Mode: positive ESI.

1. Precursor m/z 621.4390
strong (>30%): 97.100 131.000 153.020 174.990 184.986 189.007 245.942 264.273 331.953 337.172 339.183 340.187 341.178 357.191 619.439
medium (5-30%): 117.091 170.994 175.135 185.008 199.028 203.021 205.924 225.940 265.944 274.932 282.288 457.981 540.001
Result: Fragments with one fitting formula: 97.100 C7H13+. No confident formula. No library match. Retention 585 s.

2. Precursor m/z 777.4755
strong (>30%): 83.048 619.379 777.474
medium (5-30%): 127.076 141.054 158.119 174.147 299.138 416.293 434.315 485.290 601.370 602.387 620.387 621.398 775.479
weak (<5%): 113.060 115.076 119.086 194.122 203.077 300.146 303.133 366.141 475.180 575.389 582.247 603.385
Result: Fragments with one fitting formula: 119.086 C9H11+. No confident formula. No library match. Retention 198 s.

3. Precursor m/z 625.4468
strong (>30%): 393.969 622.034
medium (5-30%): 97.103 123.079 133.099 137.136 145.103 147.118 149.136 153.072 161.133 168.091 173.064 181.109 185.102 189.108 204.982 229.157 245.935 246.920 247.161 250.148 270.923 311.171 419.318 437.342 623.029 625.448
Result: Fragments with one fitting formula: 161.133 C12H17+, 147.118 C11H15+. No confident formula. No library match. Retention 403 s.

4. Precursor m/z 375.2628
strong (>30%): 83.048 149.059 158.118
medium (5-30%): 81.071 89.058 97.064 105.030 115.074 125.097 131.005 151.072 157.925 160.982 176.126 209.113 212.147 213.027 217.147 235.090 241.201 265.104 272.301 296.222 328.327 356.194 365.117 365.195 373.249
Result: Fragments with one fitting formula: 125.097 C8H13O+, 81.071 C6H9+. No confident formula. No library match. Retention 304 s.

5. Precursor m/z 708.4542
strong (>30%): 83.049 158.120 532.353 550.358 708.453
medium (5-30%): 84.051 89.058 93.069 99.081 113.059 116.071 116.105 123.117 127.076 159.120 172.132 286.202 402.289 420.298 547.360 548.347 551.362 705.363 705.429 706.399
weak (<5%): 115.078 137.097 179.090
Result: Tentative composition C35H66NO13+. Estimated probability 0.81. Retention 187 s.
Annotated peaks: 83.049: C5H7O+; 93.069: C7H9+; 99.081: C6H11O+; 113.059: C6H9O2+; 123.117: C9H15+; 127.076: C7H11O2+; 137.097: C9H13O+; 179.090: C7H15O5+; 286.202: C15H28NO4+; 420.298: C21H42NO7+; 547.360: C32H51O7+; 548.347: C27H50NO10+; 550.358: C27H52NO10+; 708.453: precursor

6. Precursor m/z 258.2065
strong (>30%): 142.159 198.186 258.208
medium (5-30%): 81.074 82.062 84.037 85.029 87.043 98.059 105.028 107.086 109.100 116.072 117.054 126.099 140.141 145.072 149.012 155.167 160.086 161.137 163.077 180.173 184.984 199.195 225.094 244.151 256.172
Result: Ion C14H28NO3+, likely [M+H]+ of C14H27NO3; structure open. Retention 222 s.

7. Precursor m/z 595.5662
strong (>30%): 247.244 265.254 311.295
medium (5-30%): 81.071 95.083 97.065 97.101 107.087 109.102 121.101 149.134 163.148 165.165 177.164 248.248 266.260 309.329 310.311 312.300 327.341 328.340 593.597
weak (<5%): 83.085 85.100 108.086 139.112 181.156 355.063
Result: Tentative composition C38H75O4+. Estimated probability 0.89. Retention 552 s.
Annotated peaks: 81.071: C6H9+; 83.085: C6H11+; 85.100: C6H13+; 97.065: C6H9O+; 97.101: C7H13+; 109.102: C8H13+; 121.101: C9H13+; 139.112: C9H15O+; 149.134: C11H17+; 163.148: C12H19+; 165.165: C12H21+; 177.164: C13H21+; 247.244: C18H31+; 265.254: C18H33O+; 311.295: C20H39O2+

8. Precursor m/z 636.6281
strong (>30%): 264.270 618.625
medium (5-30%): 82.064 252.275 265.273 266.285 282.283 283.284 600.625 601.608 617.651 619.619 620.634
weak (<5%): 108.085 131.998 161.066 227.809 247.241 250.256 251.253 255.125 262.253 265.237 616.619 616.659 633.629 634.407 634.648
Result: Ion C41H82NO3+, likely [M+H]+ of C41H81NO3; structure open. Class: Sphingolipids. Estimated probability 0.84. Retention 577 s.
Annotated peaks: 82.064: C5H8N+; 264.270: C18H34N+; 266.285: C18H36N+

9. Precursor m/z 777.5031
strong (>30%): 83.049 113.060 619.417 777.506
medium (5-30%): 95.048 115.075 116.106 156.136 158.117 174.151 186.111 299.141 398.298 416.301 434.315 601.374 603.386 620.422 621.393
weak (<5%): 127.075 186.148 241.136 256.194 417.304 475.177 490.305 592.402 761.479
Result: No confident formula. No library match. Retention 192 s.

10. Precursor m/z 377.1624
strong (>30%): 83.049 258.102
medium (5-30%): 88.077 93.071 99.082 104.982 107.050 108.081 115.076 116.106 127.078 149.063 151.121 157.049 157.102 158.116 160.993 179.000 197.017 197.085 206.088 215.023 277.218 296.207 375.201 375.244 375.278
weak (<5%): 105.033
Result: Fragments with one fitting formula: 157.102 C12H13+, 108.081 C7H10N+, 107.050 C7H7O+, 99.082 C6H11O+, 93.071 C7H9+. No confident formula. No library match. Retention 213 s.

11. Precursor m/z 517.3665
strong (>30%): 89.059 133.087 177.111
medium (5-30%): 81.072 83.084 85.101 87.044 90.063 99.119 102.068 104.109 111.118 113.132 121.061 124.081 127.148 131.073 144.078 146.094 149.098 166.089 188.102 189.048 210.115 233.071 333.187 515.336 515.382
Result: Fragments with one fitting formula: 127.148 C9H19+, 113.132 C8H17+, 111.118 C8H15+, 89.059 C4H9O2+, 87.044 C4H7O2+, 85.101 C6H13+. Often a marker: 89.059 (polyethylene glycol unit); isomers are possible. No confident formula. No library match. Retention 347 s.

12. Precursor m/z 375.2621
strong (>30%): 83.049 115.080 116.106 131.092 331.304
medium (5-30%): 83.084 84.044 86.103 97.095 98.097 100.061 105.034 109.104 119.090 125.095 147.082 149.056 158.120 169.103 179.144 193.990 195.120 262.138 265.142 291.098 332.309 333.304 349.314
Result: Fragments with one fitting formula: 98.097 C6H12N+, 84.044 C4H6NO+. No confident formula. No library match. Retention 402 s.

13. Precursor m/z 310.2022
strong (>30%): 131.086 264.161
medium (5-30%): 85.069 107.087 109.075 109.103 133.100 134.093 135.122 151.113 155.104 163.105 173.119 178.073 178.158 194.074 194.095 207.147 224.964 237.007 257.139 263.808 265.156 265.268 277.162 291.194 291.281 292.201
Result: Precursor loses C2H6O to 264.161, C5H8O4 to 178.158. Fragments with one fitting formula: 151.113 C10H15O+, 131.086 C10H11+. Candidate ion formulas, none certain: C17H28NO4+ 0.18. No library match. Retention 269 s.

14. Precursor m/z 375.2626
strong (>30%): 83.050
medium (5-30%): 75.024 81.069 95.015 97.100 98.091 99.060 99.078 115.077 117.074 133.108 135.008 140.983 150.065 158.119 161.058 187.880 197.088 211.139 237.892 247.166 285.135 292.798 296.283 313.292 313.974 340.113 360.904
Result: Fragments with one fitting formula: 158.119 C8H16NO2+, 115.077 C6H11O2+, 97.100 C7H13+, 83.050 C5H7O+. No confident formula. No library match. Retention 433 s.

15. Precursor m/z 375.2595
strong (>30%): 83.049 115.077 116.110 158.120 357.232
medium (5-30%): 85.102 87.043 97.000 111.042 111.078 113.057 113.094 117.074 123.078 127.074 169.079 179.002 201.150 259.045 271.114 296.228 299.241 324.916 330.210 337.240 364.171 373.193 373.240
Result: Fragments with one fitting formula: 87.043 C4H7O2+, 85.102 C6H13+. No confident formula. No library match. Retention 268 s.

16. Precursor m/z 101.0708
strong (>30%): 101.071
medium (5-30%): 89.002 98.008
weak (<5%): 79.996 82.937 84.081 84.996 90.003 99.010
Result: Tentative composition C4H9N2O+. The call may need more than this one scan. Retention 600 s.

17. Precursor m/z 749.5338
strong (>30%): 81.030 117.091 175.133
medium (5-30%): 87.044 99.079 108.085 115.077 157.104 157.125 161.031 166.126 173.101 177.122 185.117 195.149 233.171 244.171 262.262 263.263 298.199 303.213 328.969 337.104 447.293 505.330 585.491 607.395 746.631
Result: Fragments with one fitting formula: 87.044 C4H7O2+. No confident formula. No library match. Retention 537 s.

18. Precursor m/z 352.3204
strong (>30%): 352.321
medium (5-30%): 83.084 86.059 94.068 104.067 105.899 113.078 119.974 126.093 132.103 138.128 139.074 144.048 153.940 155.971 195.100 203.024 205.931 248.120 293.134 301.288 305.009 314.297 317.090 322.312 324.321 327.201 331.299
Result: Fragments with one fitting formula: 138.128 C9H16N+, 132.103 C6H14NO2+, 126.093 C7H12NO+, 83.084 C6H11+. No confident formula. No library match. Retention 434 s.

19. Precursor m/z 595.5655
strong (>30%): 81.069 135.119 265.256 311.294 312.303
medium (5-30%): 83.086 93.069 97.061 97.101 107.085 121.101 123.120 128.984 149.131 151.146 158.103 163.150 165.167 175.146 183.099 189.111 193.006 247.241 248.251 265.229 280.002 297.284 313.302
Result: Tentative composition C38H75O4+. Retention 512 s.

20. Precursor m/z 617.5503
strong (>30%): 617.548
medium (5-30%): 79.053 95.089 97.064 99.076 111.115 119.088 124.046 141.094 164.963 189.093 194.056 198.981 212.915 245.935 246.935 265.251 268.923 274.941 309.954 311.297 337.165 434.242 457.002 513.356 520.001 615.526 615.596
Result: Tentative composition C40H73O4+. Retention 537 s.

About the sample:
Organism or sample type: Homo sapiens
Acquired on: maXis
Material: stool
Extract: ethanol extraction
Recent antibiotic use: <1 week
Clinical group: rotavirus vaccine responder
Data set: CMI - UVA Fecal Metabolomics 10.11.2018
